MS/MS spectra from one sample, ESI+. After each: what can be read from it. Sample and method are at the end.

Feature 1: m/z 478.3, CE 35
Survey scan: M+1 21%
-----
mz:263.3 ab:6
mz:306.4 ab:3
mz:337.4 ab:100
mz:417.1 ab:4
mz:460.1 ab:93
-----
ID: Ion formula probably C23H45NO7P+. This scan alone may not settle the call. RT = 40.7 min

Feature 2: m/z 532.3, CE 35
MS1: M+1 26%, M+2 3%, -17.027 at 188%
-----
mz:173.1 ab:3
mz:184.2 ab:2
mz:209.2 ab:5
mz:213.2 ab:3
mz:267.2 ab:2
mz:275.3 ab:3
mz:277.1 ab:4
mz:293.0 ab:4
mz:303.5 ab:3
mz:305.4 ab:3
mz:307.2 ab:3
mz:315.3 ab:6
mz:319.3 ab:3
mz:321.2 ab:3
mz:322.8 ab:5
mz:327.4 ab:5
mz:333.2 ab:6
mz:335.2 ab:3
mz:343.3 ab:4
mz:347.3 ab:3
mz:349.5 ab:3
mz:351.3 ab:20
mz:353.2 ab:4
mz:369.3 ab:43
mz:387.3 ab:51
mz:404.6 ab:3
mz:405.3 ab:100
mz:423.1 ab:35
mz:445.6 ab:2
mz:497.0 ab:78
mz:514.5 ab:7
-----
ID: Ion formula probably C27H50NO9+. The call may need more than this one scan. (p = 0.71). RT = 41.5 min

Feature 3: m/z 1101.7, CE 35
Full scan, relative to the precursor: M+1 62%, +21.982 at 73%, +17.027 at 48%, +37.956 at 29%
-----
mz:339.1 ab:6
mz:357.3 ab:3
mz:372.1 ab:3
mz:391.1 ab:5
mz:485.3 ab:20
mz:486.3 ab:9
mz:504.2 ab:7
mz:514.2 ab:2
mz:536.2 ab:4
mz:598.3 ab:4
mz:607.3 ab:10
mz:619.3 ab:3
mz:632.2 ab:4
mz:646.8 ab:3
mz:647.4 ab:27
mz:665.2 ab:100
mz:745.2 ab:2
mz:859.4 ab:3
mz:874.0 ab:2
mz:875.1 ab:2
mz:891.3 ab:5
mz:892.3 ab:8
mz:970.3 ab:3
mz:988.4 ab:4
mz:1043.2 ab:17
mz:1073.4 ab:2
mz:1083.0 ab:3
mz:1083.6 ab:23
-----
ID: Ion formula probably C60H93N8O11+. This scan alone may not settle the call. RT = 41.8 min

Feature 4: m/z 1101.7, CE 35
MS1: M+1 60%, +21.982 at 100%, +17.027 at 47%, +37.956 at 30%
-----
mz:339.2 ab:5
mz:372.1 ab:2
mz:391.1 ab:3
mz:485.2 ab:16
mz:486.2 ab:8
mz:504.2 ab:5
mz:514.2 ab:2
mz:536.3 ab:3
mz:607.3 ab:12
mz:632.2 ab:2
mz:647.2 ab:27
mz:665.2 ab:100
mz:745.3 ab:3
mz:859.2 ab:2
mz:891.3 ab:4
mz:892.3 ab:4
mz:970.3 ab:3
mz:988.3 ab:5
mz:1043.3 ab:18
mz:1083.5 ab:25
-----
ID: [M+H]+ of C60H92N8O11; a weak lead is Aureobasidin A, CCC(C)C1NC(=O)C2CCCN2C(=O)C(Cc2ccccc2)N(C)C(=O)C(Cc2ccccc2)NC(=O)C(C(C)C)N(C)C(=O)C(C(C)CC)OC(=O)C(C(C)(C)O)N(C)C(=O)C(CC(C)C)NC(=O)C(C(C)C)N(C)C1=O or something close to it. This scan alone may not settle the call. (p = 0.52). RT = 41.9 min.
Structure candidates for C60H92N8O11 [M+H]+, most likely first: 0.52 Aureobasidin A, CCC(C)C1NC(=O)C2CCCN2C(=O)C(Cc2ccccc2)N(C)C(=O)C(Cc2ccccc2)NC(=O)C(C(C)C)N(C)C(=O)C(C(C)CC)OC(=O)C(C(C)(C)O)N(C)C(=O)C(CC(C)C)NC(=O)C(C(C)C)N(C)C1=O; 0.03 CCC(C)C1OC(=O)C(C(C)(C)O)N(C)C(=O)C(CC(C)C)NC(=O)C(C(C)C)N(C)C(=O)C(CC(C)C)NC(=O)C2CCCN2C(=O)C(Cc2ccccc2)N(C)C(=O)C(Cc2ccccc2)NC(=O)C(C(C)C)N(C)C1=O; 0.45 not listed

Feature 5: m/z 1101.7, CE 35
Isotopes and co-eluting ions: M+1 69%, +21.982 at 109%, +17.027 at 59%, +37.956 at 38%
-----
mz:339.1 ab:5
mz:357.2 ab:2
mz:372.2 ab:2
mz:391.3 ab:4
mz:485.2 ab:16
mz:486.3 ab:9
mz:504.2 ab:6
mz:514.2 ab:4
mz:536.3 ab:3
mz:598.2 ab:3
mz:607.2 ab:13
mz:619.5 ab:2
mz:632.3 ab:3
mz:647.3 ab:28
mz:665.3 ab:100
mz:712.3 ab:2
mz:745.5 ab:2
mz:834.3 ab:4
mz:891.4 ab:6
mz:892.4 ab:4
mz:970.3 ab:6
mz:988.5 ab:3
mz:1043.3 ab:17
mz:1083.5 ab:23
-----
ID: [M+H]+ of C60H92N8O11; a weak lead is Aureobasidin A, CCC(C)C1NC(=O)C2CCCN2C(=O)C(Cc2ccccc2)N(C)C(=O)C(Cc2ccccc2)NC(=O)C(C(C)C)N(C)C(=O)C(C(C)CC)OC(=O)C(C(C)(C)O)N(C)C(=O)C(CC(C)C)NC(=O)C(C(C)C)N(C)C1=O or something close to it. This scan alone may not settle the call. (p = 0.52). RT = 41.9 min.
Structure candidates for C60H92N8O11 [M+H]+, most likely first: 0.52 Aureobasidin A, CCC(C)C1NC(=O)C2CCCN2C(=O)C(Cc2ccccc2)N(C)C(=O)C(Cc2ccccc2)NC(=O)C(C(C)C)N(C)C(=O)C(C(C)CC)OC(=O)C(C(C)(C)O)N(C)C(=O)C(CC(C)C)NC(=O)C(C(C)C)N(C)C1=O; 0.09 CCC(C)C1OC(=O)C(C(C)(C)O)N(C)C(=O)C(CC(C)C)NC(=O)C(C(C)C)N(C)C(=O)C(CC(C)C)NC(=O)C2CCCN2C(=O)C(Cc2ccccc2)N(C)C(=O)C(Cc2ccccc2)NC(=O)C(C(C)C)N(C)C1=O; 0.04 CCC(C)C1NC(=O)C2CCCN2C(=O)C(Cc2ccccc2)N(C)C(=O)C(Cc2ccccc2)NC(=O)C(C(C)C)N(C)C(=O)C(C(C)CC)OC(=O)C(C(O)CC)N(C)C(=O)C(CC(C)C)NC(=O)C(C(C)C)N(C)C1=O; 0.03 CCC(C)C1N=C(O)C2CCCN2C(=O)C(C(O)c2ccccc2)N(C)C(=O)C(Cc2ccccc2)N=C(O)C(C(C)C)N(C)C(=O)C(C(C)CC)OC(=O)C(C(C)C)N(C)C(=O)C(CC(C)C)N=C(O)C(C(C)C)N(C)C1=O; 0.03 CCC(C)C1NC(=O)C2CCCN2C(=O)C(Cc2ccccc2)N(C)C(=O)C(Cc2ccccc2)NC(=O)C(C(C)C)N(C)C(=O)C(C(C)CC)OC(=O)C(C(C)CO)N(C)C(=O)C(CC(C)C)NC(=O)C(C(C)C)N(C)C1=O; 0.29 not listed

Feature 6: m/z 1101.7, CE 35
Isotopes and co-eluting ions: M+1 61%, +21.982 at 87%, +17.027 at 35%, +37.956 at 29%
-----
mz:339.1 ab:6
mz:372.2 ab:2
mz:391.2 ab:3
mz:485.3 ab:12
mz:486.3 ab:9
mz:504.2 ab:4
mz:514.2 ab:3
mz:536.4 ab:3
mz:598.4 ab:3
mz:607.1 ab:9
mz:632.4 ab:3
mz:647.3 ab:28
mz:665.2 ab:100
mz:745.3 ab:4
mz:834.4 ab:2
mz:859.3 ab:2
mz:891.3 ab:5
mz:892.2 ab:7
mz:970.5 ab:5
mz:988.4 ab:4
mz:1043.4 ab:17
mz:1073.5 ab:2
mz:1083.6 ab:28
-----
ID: [M+H]+ of C60H92N8O11; a weak lead is Aureobasidin A, CCC(C)C1NC(=O)C2CCCN2C(=O)C(Cc2ccccc2)N(C)C(=O)C(Cc2ccccc2)NC(=O)C(C(C)C)N(C)C(=O)C(C(C)CC)OC(=O)C(C(C)(C)O)N(C)C(=O)C(CC(C)C)NC(=O)C(C(C)C)N(C)C1=O or something close to it. This scan alone may not settle the call. (p = 0.52). RT = 41.9 min.
Structure candidates for C60H92N8O11 [M+H]+, most likely first: 0.52 Aureobasidin A, CCC(C)C1NC(=O)C2CCCN2C(=O)C(Cc2ccccc2)N(C)C(=O)C(Cc2ccccc2)NC(=O)C(C(C)C)N(C)C(=O)C(C(C)CC)OC(=O)C(C(C)(C)O)N(C)C(=O)C(CC(C)C)NC(=O)C(C(C)C)N(C)C1=O; 0.09 CCC(C)C1OC(=O)C(C(C)(C)O)N(C)C(=O)C(CC(C)C)NC(=O)C(C(C)C)N(C)C(=O)C(CC(C)C)NC(=O)C2CCCN2C(=O)C(Cc2ccccc2)N(C)C(=O)C(Cc2ccccc2)NC(=O)C(C(C)C)N(C)C1=O; 0.04 CCC(C)C1NC(=O)C2CCCN2C(=O)C(Cc2ccccc2)N(C)C(=O)C(Cc2ccccc2)NC(=O)C(C(C)C)N(C)C(=O)C(C(C)CC)OC(=O)C(C(O)CC)N(C)C(=O)C(CC(C)C)NC(=O)C(C(C)C)N(C)C1=O; 0.03 CCC(C)C1N=C(O)C2CCCN2C(=O)C(C(O)c2ccccc2)N(C)C(=O)C(Cc2ccccc2)N=C(O)C(C(C)C)N(C)C(=O)C(C(C)CC)OC(=O)C(C(C)C)N(C)C(=O)C(CC(C)C)N=C(O)C(C(C)C)N(C)C1=O; 0.03 CCC(C)C1NC(=O)C2CCCN2C(=O)C(Cc2ccccc2)N(C)C(=O)C(Cc2ccccc2)NC(=O)C(C(C)C)N(C)C(=O)C(C(C)CC)OC(=O)C(C(C)CO)N(C)C(=O)C(CC(C)C)NC(=O)C(C(C)C)N(C)C1=O; 0.29 not listed

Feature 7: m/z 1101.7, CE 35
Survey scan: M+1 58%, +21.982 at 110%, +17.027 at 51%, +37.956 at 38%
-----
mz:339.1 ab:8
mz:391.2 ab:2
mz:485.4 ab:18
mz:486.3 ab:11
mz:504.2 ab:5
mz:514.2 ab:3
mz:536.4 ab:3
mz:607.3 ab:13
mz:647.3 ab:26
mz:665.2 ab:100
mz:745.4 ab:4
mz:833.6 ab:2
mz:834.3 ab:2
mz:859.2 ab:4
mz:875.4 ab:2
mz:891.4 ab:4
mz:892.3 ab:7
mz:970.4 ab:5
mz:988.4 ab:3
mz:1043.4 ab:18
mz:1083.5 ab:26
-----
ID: [M+H]+ of C60H92N8O11; a weak lead is Aureobasidin A, CCC(C)C1NC(=O)C2CCCN2C(=O)C(Cc2ccccc2)N(C)C(=O)C(Cc2ccccc2)NC(=O)C(C(C)C)N(C)C(=O)C(C(C)CC)OC(=O)C(C(C)(C)O)N(C)C(=O)C(CC(C)C)NC(=O)C(C(C)C)N(C)C1=O or something close to it. This scan alone may not settle the call. (p = 0.52). RT = 42.0 min.
Structure candidates for C60H92N8O11 [M+H]+, most likely first: 0.52 Aureobasidin A, CCC(C)C1NC(=O)C2CCCN2C(=O)C(Cc2ccccc2)N(C)C(=O)C(Cc2ccccc2)NC(=O)C(C(C)C)N(C)C(=O)C(C(C)CC)OC(=O)C(C(C)(C)O)N(C)C(=O)C(CC(C)C)NC(=O)C(C(C)C)N(C)C1=O; 0.09 CCC(C)C1OC(=O)C(C(C)(C)O)N(C)C(=O)C(CC(C)C)NC(=O)C(C(C)C)N(C)C(=O)C(CC(C)C)NC(=O)C2CCCN2C(=O)C(Cc2ccccc2)N(C)C(=O)C(Cc2ccccc2)NC(=O)C(C(C)C)N(C)C1=O; 0.04 CCC(C)C1NC(=O)C2CCCN2C(=O)C(Cc2ccccc2)N(C)C(=O)C(Cc2ccccc2)NC(=O)C(C(C)C)N(C)C(=O)C(C(C)CC)OC(=O)C(C(O)CC)N(C)C(=O)C(CC(C)C)NC(=O)C(C(C)C)N(C)C1=O; 0.03 CCC(C)C1N=C(O)C2CCCN2C(=O)C(C(O)c2ccccc2)N(C)C(=O)C(Cc2ccccc2)N=C(O)C(C(C)C)N(C)C(=O)C(C(C)CC)OC(=O)C(C(C)C)N(C)C(=O)C(CC(C)C)N=C(O)C(C(C)C)N(C)C1=O; 0.03 CCC(C)C1NC(=O)C2CCCN2C(=O)C(Cc2ccccc2)N(C)C(=O)C(Cc2ccccc2)NC(=O)C(C(C)C)N(C)C(=O)C(C(C)CC)OC(=O)C(C(C)CO)N(C)C(=O)C(CC(C)C)NC(=O)C(C(C)C)N(C)C1=O; 0.29 not listed

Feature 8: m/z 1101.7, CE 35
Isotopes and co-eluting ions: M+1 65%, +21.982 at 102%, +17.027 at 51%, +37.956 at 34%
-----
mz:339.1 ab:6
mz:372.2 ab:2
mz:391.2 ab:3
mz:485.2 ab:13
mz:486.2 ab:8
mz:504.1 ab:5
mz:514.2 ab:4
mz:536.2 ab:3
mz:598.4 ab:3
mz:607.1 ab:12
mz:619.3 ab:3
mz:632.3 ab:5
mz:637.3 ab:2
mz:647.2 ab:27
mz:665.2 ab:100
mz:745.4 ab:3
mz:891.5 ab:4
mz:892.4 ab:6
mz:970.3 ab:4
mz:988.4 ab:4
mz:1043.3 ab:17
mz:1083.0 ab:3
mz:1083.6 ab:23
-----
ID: Ion formula probably C60H93N8O11+. This scan alone may not settle the call. RT = 42.0 min

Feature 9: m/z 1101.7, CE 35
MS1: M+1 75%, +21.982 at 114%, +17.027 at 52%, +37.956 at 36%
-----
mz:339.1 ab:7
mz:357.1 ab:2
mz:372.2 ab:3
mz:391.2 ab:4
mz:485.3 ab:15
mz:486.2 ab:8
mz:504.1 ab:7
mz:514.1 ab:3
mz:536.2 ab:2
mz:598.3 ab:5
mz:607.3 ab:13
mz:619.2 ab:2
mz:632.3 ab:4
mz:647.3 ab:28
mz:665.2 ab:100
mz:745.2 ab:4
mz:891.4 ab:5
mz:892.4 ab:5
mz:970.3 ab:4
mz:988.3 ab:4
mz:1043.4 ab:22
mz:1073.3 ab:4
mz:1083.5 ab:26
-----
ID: Ion formula probably C60H93N8O11+. This scan alone may not settle the call. RT = 42.0 min

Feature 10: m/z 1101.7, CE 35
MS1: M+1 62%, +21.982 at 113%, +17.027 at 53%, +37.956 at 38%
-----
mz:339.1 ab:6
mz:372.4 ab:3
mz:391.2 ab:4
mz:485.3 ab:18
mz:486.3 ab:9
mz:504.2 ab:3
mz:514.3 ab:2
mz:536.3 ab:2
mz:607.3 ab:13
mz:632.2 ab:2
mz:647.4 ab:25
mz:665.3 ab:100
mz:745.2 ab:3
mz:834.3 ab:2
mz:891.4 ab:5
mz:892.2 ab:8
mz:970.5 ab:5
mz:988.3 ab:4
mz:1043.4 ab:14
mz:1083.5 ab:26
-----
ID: [M+H]+ of C60H92N8O11; a weak lead is Aureobasidin A, CCC(C)C1NC(=O)C2CCCN2C(=O)C(Cc2ccccc2)N(C)C(=O)C(Cc2ccccc2)NC(=O)C(C(C)C)N(C)C(=O)C(C(C)CC)OC(=O)C(C(C)(C)O)N(C)C(=O)C(CC(C)C)NC(=O)C(C(C)C)N(C)C1=O or something close to it. This scan alone may not settle the call. (p = 0.52). RT = 42.1 min.
Structure candidates for C60H92N8O11 [M+H]+, most likely first: 0.52 Aureobasidin A, CCC(C)C1NC(=O)C2CCCN2C(=O)C(Cc2ccccc2)N(C)C(=O)C(Cc2ccccc2)NC(=O)C(C(C)C)N(C)C(=O)C(C(C)CC)OC(=O)C(C(C)(C)O)N(C)C(=O)C(CC(C)C)NC(=O)C(C(C)C)N(C)C1=O; 0.09 CCC(C)C1OC(=O)C(C(C)(C)O)N(C)C(=O)C(CC(C)C)NC(=O)C(C(C)C)N(C)C(=O)C(CC(C)C)NC(=O)C2CCCN2C(=O)C(Cc2ccccc2)N(C)C(=O)C(Cc2ccccc2)NC(=O)C(C(C)C)N(C)C1=O; 0.04 CCC(C)C1NC(=O)C2CCCN2C(=O)C(Cc2ccccc2)N(C)C(=O)C(Cc2ccccc2)NC(=O)C(C(C)C)N(C)C(=O)C(C(C)CC)OC(=O)C(C(O)CC)N(C)C(=O)C(CC(C)C)NC(=O)C(C(C)C)N(C)C1=O; 0.03 CCC(C)C1N=C(O)C2CCCN2C(=O)C(C(O)c2ccccc2)N(C)C(=O)C(Cc2ccccc2)N=C(O)C(C(C)C)N(C)C(=O)C(C(C)CC)OC(=O)C(C(C)C)N(C)C(=O)C(CC(C)C)N=C(O)C(C(C)C)N(C)C1=O; 0.03 CCC(C)C1NC(=O)C2CCCN2C(=O)C(Cc2ccccc2)N(C)C(=O)C(Cc2ccccc2)NC(=O)C(C(C)C)N(C)C(=O)C(C(C)CC)OC(=O)C(C(C)CO)N(C)C(=O)C(CC(C)C)NC(=O)C(C(C)C)N(C)C1=O; 0.29 not listed

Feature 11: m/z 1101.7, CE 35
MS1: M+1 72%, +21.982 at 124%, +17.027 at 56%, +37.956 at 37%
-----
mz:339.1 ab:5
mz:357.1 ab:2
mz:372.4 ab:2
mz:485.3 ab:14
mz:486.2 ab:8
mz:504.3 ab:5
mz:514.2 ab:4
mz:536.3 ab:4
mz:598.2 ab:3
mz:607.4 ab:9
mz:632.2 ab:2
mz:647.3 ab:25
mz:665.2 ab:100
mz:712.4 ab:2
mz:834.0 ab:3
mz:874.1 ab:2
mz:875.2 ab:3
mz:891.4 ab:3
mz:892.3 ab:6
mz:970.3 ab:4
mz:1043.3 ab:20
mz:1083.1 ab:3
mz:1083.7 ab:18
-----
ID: [M+H]+ of C60H92N8O11; a weak lead is Aureobasidin A, CCC(C)C1NC(=O)C2CCCN2C(=O)C(Cc2ccccc2)N(C)C(=O)C(Cc2ccccc2)NC(=O)C(C(C)C)N(C)C(=O)C(C(C)CC)OC(=O)C(C(C)(C)O)N(C)C(=O)C(CC(C)C)NC(=O)C(C(C)C)N(C)C1=O or something close to it. This scan alone may not settle the call. (p = 0.52). RT = 42.1 min.
Structure candidates for C60H92N8O11 [M+H]+, most likely first: 0.52 Aureobasidin A, CCC(C)C1NC(=O)C2CCCN2C(=O)C(Cc2ccccc2)N(C)C(=O)C(Cc2ccccc2)NC(=O)C(C(C)C)N(C)C(=O)C(C(C)CC)OC(=O)C(C(C)(C)O)N(C)C(=O)C(CC(C)C)NC(=O)C(C(C)C)N(C)C1=O; 0.09 CCC(C)C1OC(=O)C(C(C)(C)O)N(C)C(=O)C(CC(C)C)NC(=O)C(C(C)C)N(C)C(=O)C(CC(C)C)NC(=O)C2CCCN2C(=O)C(Cc2ccccc2)N(C)C(=O)C(Cc2ccccc2)NC(=O)C(C(C)C)N(C)C1=O; 0.04 CCC(C)C1NC(=O)C2CCCN2C(=O)C(Cc2ccccc2)N(C)C(=O)C(Cc2ccccc2)NC(=O)C(C(C)C)N(C)C(=O)C(C(C)CC)OC(=O)C(C(O)CC)N(C)C(=O)C(CC(C)C)NC(=O)C(C(C)C)N(C)C1=O; 0.03 CCC(C)C1N=C(O)C2CCCN2C(=O)C(C(O)c2ccccc2)N(C)C(=O)C(Cc2ccccc2)N=C(O)C(C(C)C)N(C)C(=O)C(C(C)CC)OC(=O)C(C(C)C)N(C)C(=O)C(CC(C)C)N=C(O)C(C(C)C)N(C)C1=O; 0.03 CCC(C)C1NC(=O)C2CCCN2C(=O)C(Cc2ccccc2)N(C)C(=O)C(Cc2ccccc2)NC(=O)C(C(C)C)N(C)C(=O)C(C(C)CC)OC(=O)C(C(C)CO)N(C)C(=O)C(CC(C)C)NC(=O)C(C(C)C)N(C)C1=O; 0.29 not listed

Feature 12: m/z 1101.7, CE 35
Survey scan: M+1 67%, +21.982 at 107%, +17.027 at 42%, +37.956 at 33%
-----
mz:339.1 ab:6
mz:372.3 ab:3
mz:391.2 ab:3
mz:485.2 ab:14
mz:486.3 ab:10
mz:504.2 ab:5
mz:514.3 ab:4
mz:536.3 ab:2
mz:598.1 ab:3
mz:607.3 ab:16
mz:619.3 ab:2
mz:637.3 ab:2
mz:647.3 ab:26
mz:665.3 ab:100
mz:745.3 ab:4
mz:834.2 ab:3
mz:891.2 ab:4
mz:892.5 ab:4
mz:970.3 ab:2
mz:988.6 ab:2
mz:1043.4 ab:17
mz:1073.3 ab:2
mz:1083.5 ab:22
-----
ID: [M+H]+ of C60H92N8O11; a weak lead is Aureobasidin A, CCC(C)C1NC(=O)C2CCCN2C(=O)C(Cc2ccccc2)N(C)C(=O)C(Cc2ccccc2)NC(=O)C(C(C)C)N(C)C(=O)C(C(C)CC)OC(=O)C(C(C)(C)O)N(C)C(=O)C(CC(C)C)NC(=O)C(C(C)C)N(C)C1=O or something close to it. This scan alone may not settle the call. (p = 0.52). RT = 42.1 min.
Structure candidates for C60H92N8O11 [M+H]+, most likely first: 0.52 Aureobasidin A, CCC(C)C1NC(=O)C2CCCN2C(=O)C(Cc2ccccc2)N(C)C(=O)C(Cc2ccccc2)NC(=O)C(C(C)C)N(C)C(=O)C(C(C)CC)OC(=O)C(C(C)(C)O)N(C)C(=O)C(CC(C)C)NC(=O)C(C(C)C)N(C)C1=O; 0.09 CCC(C)C1OC(=O)C(C(C)(C)O)N(C)C(=O)C(CC(C)C)NC(=O)C(C(C)C)N(C)C(=O)C(CC(C)C)NC(=O)C2CCCN2C(=O)C(Cc2ccccc2)N(C)C(=O)C(Cc2ccccc2)NC(=O)C(C(C)C)N(C)C1=O; 0.04 CCC(C)C1NC(=O)C2CCCN2C(=O)C(Cc2ccccc2)N(C)C(=O)C(Cc2ccccc2)NC(=O)C(C(C)C)N(C)C(=O)C(C(C)CC)OC(=O)C(C(O)CC)N(C)C(=O)C(CC(C)C)NC(=O)C(C(C)C)N(C)C1=O; 0.03 CCC(C)C1N=C(O)C2CCCN2C(=O)C(C(O)c2ccccc2)N(C)C(=O)C(Cc2ccccc2)N=C(O)C(C(C)C)N(C)C(=O)C(C(C)CC)OC(=O)C(C(C)C)N(C)C(=O)C(CC(C)C)N=C(O)C(C(C)C)N(C)C1=O; 0.03 CCC(C)C1NC(=O)C2CCCN2C(=O)C(Cc2ccccc2)N(C)C(=O)C(Cc2ccccc2)NC(=O)C(C(C)C)N(C)C(=O)C(C(C)CC)OC(=O)C(C(C)CO)N(C)C(=O)C(CC(C)C)NC(=O)C(C(C)C)N(C)C1=O; 0.29 not listed

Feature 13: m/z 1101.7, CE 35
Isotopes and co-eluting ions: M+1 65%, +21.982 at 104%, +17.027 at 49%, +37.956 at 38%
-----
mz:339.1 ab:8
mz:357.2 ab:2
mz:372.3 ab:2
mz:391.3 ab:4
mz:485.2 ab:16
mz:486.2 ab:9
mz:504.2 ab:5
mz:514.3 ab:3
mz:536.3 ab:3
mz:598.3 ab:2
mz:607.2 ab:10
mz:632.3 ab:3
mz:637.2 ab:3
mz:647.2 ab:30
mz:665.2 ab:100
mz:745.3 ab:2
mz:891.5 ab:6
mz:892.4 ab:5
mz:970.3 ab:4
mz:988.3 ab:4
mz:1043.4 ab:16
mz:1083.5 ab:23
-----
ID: [M+H]+ of C60H92N8O11; a weak lead is Aureobasidin A, CCC(C)C1NC(=O)C2CCCN2C(=O)C(Cc2ccccc2)N(C)C(=O)C(Cc2ccccc2)NC(=O)C(C(C)C)N(C)C(=O)C(C(C)CC)OC(=O)C(C(C)(C)O)N(C)C(=O)C(CC(C)C)NC(=O)C(C(C)C)N(C)C1=O or something close to it. This scan alone may not settle the call. (p = 0.52). RT = 42.1 min.
Structure candidates for C60H92N8O11 [M+H]+, most likely first: 0.52 Aureobasidin A, CCC(C)C1NC(=O)C2CCCN2C(=O)C(Cc2ccccc2)N(C)C(=O)C(Cc2ccccc2)NC(=O)C(C(C)C)N(C)C(=O)C(C(C)CC)OC(=O)C(C(C)(C)O)N(C)C(=O)C(CC(C)C)NC(=O)C(C(C)C)N(C)C1=O; 0.09 CCC(C)C1OC(=O)C(C(C)(C)O)N(C)C(=O)C(CC(C)C)NC(=O)C(C(C)C)N(C)C(=O)C(CC(C)C)NC(=O)C2CCCN2C(=O)C(Cc2ccccc2)N(C)C(=O)C(Cc2ccccc2)NC(=O)C(C(C)C)N(C)C1=O; 0.04 CCC(C)C1NC(=O)C2CCCN2C(=O)C(Cc2ccccc2)N(C)C(=O)C(Cc2ccccc2)NC(=O)C(C(C)C)N(C)C(=O)C(C(C)CC)OC(=O)C(C(O)CC)N(C)C(=O)C(CC(C)C)NC(=O)C(C(C)C)N(C)C1=O; 0.03 CCC(C)C1N=C(O)C2CCCN2C(=O)C(C(O)c2ccccc2)N(C)C(=O)C(Cc2ccccc2)N=C(O)C(C(C)C)N(C)C(=O)C(C(C)CC)OC(=O)C(C(C)C)N(C)C(=O)C(CC(C)C)N=C(O)C(C(C)C)N(C)C1=O; 0.03 CCC(C)C1NC(=O)C2CCCN2C(=O)C(Cc2ccccc2)N(C)C(=O)C(Cc2ccccc2)NC(=O)C(C(C)C)N(C)C(=O)C(C(C)CC)OC(=O)C(C(C)CO)N(C)C(=O)C(CC(C)C)NC(=O)C(C(C)C)N(C)C1=O; 0.29 not listed

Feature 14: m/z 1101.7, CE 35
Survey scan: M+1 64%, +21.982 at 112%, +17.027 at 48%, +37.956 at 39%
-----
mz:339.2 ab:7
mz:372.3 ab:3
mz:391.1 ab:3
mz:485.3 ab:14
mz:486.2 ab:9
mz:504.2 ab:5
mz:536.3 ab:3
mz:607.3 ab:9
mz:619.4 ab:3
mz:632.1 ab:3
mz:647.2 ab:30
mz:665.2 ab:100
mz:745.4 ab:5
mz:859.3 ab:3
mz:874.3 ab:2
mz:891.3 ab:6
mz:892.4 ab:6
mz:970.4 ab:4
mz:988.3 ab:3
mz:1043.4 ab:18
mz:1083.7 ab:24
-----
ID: [M+H]+ of C60H92N8O11; a weak lead is Aureobasidin A, CCC(C)C1NC(=O)C2CCCN2C(=O)C(Cc2ccccc2)N(C)C(=O)C(Cc2ccccc2)NC(=O)C(C(C)C)N(C)C(=O)C(C(C)CC)OC(=O)C(C(C)(C)O)N(C)C(=O)C(CC(C)C)NC(=O)C(C(C)C)N(C)C1=O or something close to it. This scan alone may not settle the call. (p = 0.52). RT = 42.3 min.
Structure candidates for C60H92N8O11 [M+H]+, most likely first: 0.52 Aureobasidin A, CCC(C)C1NC(=O)C2CCCN2C(=O)C(Cc2ccccc2)N(C)C(=O)C(Cc2ccccc2)NC(=O)C(C(C)C)N(C)C(=O)C(C(C)CC)OC(=O)C(C(C)(C)O)N(C)C(=O)C(CC(C)C)NC(=O)C(C(C)C)N(C)C1=O; 0.48 not listed

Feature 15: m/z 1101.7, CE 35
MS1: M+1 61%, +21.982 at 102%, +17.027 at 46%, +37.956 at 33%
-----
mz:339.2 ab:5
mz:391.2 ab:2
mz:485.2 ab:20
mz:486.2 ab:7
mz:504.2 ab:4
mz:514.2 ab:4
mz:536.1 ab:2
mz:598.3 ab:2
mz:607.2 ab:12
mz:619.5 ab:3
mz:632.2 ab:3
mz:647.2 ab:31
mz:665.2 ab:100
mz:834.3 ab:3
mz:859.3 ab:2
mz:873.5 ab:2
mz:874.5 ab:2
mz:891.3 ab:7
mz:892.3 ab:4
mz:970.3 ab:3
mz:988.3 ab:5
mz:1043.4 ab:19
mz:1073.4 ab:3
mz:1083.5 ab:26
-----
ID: [M+H]+ of C60H92N8O11; a weak lead is Aureobasidin A, CCC(C)C1NC(=O)C2CCCN2C(=O)C(Cc2ccccc2)N(C)C(=O)C(Cc2ccccc2)NC(=O)C(C(C)C)N(C)C(=O)C(C(C)CC)OC(=O)C(C(C)(C)O)N(C)C(=O)C(CC(C)C)NC(=O)C(C(C)C)N(C)C1=O or something close to it. This scan alone may not settle the call. (p = 0.52). RT = 42.3 min.
Structure candidates for C60H92N8O11 [M+H]+, most likely first: 0.52 Aureobasidin A, CCC(C)C1NC(=O)C2CCCN2C(=O)C(Cc2ccccc2)N(C)C(=O)C(Cc2ccccc2)NC(=O)C(C(C)C)N(C)C(=O)C(C(C)CC)OC(=O)C(C(C)(C)O)N(C)C(=O)C(CC(C)C)NC(=O)C(C(C)C)N(C)C1=O; 0.48 not listed

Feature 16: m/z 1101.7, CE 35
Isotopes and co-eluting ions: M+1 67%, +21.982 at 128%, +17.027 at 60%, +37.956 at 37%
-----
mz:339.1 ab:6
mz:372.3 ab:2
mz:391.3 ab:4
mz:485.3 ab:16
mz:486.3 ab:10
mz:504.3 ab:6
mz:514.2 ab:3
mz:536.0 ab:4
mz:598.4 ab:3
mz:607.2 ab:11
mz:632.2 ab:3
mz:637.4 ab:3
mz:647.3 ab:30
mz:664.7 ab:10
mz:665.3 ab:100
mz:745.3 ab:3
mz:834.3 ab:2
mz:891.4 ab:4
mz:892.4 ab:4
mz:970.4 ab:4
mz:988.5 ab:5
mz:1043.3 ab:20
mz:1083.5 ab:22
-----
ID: [M+H]+ of C60H92N8O11; a weak lead is Aureobasidin A, CCC(C)C1NC(=O)C2CCCN2C(=O)C(Cc2ccccc2)N(C)C(=O)C(Cc2ccccc2)NC(=O)C(C(C)C)N(C)C(=O)C(C(C)CC)OC(=O)C(C(C)(C)O)N(C)C(=O)C(CC(C)C)NC(=O)C(C(C)C)N(C)C1=O or something close to it. This scan alone may not settle the call. (p = 0.52). RT = 42.3 min.
Structure candidates for C60H92N8O11 [M+H]+, most likely first: 0.52 Aureobasidin A, CCC(C)C1NC(=O)C2CCCN2C(=O)C(Cc2ccccc2)N(C)C(=O)C(Cc2ccccc2)NC(=O)C(C(C)C)N(C)C(=O)C(C(C)CC)OC(=O)C(C(C)(C)O)N(C)C(=O)C(CC(C)C)NC(=O)C(C(C)C)N(C)C1=O; 0.48 not listed

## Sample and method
Source given for the study: Spinacia oleracea
Acquired on: LTQ-FT (Thermo Fisher Scientific)
Sample: cultivar: Nihon; organism: Spinacia oleracea; treatment: normal film; tissue: leaf
